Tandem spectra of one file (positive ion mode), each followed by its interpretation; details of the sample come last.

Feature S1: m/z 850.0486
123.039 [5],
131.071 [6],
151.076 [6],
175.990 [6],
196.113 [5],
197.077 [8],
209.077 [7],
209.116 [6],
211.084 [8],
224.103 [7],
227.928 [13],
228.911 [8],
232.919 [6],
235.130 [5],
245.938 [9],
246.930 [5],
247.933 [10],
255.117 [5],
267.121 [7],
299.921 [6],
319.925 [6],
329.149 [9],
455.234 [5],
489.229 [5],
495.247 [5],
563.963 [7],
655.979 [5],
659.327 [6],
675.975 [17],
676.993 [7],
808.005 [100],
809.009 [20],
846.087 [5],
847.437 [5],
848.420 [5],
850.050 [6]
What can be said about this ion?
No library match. Formula: undetermined. Mass differences fit C3H6 to 808.005. Low-mass fragments fit 151.076 C9H11O2+, 131.071 C6H11O3+. RT 8.7 min.

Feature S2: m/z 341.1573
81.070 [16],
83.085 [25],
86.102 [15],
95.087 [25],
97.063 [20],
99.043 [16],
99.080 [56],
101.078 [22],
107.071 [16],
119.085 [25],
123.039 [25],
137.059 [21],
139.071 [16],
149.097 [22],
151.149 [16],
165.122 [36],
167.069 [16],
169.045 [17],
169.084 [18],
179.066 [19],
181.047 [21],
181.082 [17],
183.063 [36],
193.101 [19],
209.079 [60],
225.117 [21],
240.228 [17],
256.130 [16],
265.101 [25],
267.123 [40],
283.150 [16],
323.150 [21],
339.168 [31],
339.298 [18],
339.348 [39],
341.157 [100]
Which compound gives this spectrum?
Best ion formula, uncertain: C15H26NaO7+. This spectrum alone may not be enough to confirm it. RT 8.7 min.
Peak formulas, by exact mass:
  m/z 341.157 precursor
  m/z 267.123 C14H19O5+
  m/z 209.079 C9H14NaO4+
  m/z 183.063 C7H12NaO4+
  m/z 181.047 C7H10NaO4+
  m/z 169.084 C7H14NaO3+
  m/z 167.069 C7H12NaO3+
  m/z 151.149 C11H19+
  m/z 149.097 C10H13O+
  m/z 119.085 C9H11+
  m/z 107.071 C4H11O3+
  m/z 99.080 C6H11O+
  m/z 99.043 C5H7O2+
  m/z 97.063 C4H10NaO+
  m/z 95.087 C7H11+
  m/z 83.085 C6H11+
  m/z 81.070 C6H9+

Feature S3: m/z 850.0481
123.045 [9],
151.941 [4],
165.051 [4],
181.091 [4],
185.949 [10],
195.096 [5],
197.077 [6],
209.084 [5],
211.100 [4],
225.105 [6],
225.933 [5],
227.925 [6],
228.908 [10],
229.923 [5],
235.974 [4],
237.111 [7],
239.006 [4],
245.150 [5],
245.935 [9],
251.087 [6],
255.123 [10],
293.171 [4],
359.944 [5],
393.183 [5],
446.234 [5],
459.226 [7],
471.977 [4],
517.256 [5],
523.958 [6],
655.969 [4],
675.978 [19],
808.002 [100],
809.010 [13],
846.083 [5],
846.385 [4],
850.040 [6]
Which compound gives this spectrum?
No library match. Formula: undetermined. Mass differences fit C3H6 to 808.002. Low-mass fragments fit 123.045 C7H7O2+. RT 8.7 min.

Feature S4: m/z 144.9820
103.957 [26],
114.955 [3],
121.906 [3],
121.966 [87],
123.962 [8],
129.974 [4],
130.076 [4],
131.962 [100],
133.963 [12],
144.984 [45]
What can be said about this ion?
Reads as inorganic or metal-containing ion. RT 8.7 min.

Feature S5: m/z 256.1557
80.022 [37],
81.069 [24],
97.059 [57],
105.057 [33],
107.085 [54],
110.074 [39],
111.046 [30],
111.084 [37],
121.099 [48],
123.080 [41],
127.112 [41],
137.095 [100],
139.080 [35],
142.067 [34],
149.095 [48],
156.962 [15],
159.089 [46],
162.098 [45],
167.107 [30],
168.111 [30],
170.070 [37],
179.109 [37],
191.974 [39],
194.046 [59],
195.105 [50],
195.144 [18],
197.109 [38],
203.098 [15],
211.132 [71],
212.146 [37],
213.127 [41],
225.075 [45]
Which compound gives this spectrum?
Best ion formula, uncertain: C13H22NO4+. A better scan would help confirm this. RT 8.8 min.

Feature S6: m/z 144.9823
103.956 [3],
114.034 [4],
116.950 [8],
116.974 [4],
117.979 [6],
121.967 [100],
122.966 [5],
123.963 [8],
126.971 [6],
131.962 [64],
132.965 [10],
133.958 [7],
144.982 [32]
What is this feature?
Reads as inorganic or metal-containing ion. RT 8.8 min.

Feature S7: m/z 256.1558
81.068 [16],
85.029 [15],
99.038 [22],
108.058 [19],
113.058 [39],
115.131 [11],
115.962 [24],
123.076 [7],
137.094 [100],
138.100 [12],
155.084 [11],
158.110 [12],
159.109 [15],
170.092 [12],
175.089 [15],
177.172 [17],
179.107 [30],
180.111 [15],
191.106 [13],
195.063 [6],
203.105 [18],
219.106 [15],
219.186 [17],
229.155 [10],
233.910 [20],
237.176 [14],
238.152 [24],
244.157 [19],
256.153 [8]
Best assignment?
Best ion formula, uncertain: C13H22NO4+. A better scan would help confirm this. Much of the strong signal is not assigned to this ion. RT 8.8 min.

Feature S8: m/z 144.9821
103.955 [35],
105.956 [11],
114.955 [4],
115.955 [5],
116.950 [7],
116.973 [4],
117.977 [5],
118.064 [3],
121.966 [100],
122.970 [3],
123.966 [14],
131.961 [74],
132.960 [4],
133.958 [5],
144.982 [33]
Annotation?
Reads as inorganic or metal-containing ion. RT 8.8 min.

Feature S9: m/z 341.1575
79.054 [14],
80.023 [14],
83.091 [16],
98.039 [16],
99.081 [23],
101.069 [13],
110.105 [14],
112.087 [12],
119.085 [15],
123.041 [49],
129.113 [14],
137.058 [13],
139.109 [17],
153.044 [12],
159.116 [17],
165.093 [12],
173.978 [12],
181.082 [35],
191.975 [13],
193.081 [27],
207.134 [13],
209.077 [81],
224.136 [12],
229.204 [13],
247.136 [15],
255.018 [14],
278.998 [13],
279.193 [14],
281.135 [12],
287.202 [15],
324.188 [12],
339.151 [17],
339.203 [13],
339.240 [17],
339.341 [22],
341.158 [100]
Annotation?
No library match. Formula: undetermined. Mass differences fit C2H4O2 to 281.135. Low-mass fragments fit 129.113 C5H13N4+, 119.085 C9H11+, 112.087 C5H10N3+, 99.081 C6H11O+, 79.054 C6H7+. RT 8.8 min.

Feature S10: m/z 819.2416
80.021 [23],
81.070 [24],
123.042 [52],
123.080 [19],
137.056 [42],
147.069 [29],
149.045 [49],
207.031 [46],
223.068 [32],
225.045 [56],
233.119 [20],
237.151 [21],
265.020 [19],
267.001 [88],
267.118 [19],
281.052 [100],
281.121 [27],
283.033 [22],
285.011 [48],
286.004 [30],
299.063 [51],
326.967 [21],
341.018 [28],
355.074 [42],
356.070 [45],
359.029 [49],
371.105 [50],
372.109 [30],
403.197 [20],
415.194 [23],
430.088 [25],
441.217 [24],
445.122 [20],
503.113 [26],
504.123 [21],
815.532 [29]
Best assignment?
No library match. Formula: undetermined. Low-mass fragments fit 81.070 C6H9+. RT 8.8 min.

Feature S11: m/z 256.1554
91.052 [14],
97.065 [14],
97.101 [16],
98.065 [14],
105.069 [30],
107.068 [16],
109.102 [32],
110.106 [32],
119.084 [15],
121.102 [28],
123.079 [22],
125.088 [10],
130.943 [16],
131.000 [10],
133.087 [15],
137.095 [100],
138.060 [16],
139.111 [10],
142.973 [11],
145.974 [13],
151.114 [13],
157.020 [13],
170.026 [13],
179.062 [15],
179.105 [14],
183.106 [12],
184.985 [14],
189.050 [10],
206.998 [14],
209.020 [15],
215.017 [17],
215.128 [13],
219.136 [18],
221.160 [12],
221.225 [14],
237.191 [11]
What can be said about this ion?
Best ion formula, uncertain: C13H22NO4+. A better scan would help confirm this. RT 8.9 min.

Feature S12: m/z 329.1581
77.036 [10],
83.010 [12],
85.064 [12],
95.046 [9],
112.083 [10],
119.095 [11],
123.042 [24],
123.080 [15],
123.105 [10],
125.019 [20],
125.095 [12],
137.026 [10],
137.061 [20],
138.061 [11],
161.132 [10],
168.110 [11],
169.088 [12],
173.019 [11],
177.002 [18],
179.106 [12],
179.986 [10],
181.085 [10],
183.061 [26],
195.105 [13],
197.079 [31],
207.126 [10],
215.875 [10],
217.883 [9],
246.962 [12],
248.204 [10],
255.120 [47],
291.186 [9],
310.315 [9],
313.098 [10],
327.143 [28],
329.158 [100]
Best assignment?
Best ion formula, uncertain: C14H26NaO7+. Another ion of the same compound would help confirm this. RT 8.9 min.

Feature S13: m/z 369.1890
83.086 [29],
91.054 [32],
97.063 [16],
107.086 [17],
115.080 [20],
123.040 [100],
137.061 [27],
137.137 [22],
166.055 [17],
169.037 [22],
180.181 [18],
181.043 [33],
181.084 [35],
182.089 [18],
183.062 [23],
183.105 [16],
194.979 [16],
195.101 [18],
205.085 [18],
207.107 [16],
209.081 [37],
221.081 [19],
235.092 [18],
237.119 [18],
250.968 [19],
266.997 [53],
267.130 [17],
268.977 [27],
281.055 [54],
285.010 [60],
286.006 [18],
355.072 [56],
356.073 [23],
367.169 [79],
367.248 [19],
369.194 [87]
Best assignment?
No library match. Formula: undetermined. Low-mass fragments fit 137.061 C8H9O2+, 107.086 C8H11+, 91.054 C7H7+, 83.086 C6H11+. Commonly read as 91.054 (benzyl or tropylium), though other structures fit. RT 8.9 min.

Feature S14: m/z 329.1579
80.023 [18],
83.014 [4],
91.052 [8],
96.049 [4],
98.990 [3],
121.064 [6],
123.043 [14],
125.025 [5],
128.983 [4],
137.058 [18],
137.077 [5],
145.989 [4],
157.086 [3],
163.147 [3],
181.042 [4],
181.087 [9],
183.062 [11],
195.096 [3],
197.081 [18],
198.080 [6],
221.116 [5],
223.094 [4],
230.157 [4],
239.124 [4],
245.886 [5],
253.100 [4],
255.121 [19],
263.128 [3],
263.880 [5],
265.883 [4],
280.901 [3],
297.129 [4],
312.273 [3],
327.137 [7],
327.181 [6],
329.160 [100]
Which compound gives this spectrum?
Best ion formula, uncertain: C14H26NaO7+. Another ion of the same compound would help confirm this. RT 8.9 min.

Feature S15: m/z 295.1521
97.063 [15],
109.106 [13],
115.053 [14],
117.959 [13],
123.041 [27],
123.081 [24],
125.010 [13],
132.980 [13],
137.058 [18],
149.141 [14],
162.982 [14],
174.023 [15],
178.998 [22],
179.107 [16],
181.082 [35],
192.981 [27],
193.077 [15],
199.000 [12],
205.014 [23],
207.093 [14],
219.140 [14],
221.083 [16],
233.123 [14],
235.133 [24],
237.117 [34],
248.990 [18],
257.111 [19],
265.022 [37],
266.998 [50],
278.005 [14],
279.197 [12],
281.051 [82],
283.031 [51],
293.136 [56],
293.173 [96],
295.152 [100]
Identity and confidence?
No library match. Formula: undetermined. Low-mass fragments fit 123.081 C8H11O+. RT 8.9 min.

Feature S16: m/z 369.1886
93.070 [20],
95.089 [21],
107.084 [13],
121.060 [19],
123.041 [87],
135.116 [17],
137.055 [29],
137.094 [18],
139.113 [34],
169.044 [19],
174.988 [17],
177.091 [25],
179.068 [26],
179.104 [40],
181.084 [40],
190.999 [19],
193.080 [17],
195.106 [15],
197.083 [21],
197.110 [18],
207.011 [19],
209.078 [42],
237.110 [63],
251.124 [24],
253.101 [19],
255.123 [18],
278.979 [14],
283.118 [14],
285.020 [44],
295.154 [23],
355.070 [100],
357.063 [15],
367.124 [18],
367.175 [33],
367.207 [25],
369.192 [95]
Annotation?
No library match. Formula: undetermined. Low-mass fragments fit 139.113 C9H15O+, 93.070 C7H9+. RT 8.9 min.

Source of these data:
Species: Eggerthella lenta
MS platform: maXis
Preparation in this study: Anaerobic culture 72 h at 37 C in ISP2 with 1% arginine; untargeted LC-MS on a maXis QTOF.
Method: maXis
Time: 72 h
Strain: A2
Setting: anaerobic, 37 C
Medium: ISP2 with 1% arginine
Study: UCSF E lenta cultures of 30 isolates
Keywords: culture
MassIVE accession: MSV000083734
